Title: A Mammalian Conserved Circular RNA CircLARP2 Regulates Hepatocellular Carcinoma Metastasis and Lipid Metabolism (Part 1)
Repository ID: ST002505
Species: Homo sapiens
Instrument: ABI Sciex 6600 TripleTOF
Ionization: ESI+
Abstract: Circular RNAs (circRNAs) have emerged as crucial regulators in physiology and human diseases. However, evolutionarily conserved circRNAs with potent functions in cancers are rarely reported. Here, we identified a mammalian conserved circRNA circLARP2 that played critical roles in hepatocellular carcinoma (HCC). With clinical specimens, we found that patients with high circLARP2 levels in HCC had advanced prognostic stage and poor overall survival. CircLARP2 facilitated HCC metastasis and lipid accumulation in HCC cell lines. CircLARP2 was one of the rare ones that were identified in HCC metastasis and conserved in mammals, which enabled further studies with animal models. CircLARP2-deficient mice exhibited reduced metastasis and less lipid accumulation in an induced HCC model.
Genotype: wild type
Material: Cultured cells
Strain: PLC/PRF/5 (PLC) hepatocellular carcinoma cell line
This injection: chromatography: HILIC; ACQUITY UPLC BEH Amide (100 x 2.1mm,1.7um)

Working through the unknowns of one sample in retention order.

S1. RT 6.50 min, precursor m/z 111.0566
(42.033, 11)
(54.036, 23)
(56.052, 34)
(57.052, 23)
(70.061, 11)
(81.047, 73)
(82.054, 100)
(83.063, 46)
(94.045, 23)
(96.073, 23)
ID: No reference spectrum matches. No confident formula. Mass differences fit CH2O to 81.047. Low-mass fragments fit 42.033 C2H4N+. The spectrum may be mixed.

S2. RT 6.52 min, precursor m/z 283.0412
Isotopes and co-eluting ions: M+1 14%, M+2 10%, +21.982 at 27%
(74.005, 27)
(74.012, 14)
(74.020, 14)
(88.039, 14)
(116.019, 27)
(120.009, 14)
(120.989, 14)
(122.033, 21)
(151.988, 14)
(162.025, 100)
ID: Best ion formula, uncertain: C8H15N2O5S2+.

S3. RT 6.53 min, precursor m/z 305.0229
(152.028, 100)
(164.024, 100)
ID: [M+Na]+ of C8H14N2O5S2; best candidate, uncertain: n-monoacetylcystine, CC(=O)NC(CSSCC(N)C(=O)O)C(=O)O. Likely class: Carboxylic acids and derivatives. Another ion of the same compound would help confirm this.

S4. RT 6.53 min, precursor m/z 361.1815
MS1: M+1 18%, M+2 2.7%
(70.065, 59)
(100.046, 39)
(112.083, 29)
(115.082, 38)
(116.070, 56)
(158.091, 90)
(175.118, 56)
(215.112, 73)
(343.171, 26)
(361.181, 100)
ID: Ion C13H25N6O6+, likely [M+H]+ of C13H24N6O6; structure open. A better scan would help confirm this.
Annotated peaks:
  70.065 = C4H8N+
  116.070 = C5H10NO2+
  175.118 = C6H15N4O2+
  215.112 = C8H15N4O3+
  343.171 = C13H23N6O5+
  361.181 = C13H25N6O6+ (precursor)

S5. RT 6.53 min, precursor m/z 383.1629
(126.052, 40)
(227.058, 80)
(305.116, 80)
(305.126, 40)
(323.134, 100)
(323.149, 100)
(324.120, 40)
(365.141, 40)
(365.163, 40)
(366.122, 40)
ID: Ion C13H24N6NaO6+, likely [M+Na]+ of C13H24N6O6; structure open. Another ion of the same compound would help confirm this.
Annotated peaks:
  305.116 = C7H18N6NaO6+
  323.134 = C12H20N4NaO5+

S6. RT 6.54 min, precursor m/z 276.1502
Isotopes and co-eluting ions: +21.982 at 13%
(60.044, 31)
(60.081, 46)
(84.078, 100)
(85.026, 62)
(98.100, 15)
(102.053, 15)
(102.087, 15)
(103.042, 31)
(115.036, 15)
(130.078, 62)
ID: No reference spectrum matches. No confident formula. Low-mass fragments fit 60.081 C3H10N+, 60.044 C2H6NO+.

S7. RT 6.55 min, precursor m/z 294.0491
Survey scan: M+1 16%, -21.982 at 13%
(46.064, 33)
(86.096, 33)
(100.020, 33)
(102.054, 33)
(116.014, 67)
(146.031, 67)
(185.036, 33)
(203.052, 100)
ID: The ion is C8H18KNO6P+. Another ion of the same compound would help confirm this. Much of the strong signal is not assigned to this ion.

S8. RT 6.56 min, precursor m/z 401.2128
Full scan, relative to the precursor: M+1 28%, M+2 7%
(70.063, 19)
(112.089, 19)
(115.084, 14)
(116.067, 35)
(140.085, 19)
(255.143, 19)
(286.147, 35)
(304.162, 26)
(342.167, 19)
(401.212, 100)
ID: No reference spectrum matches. No confident formula.
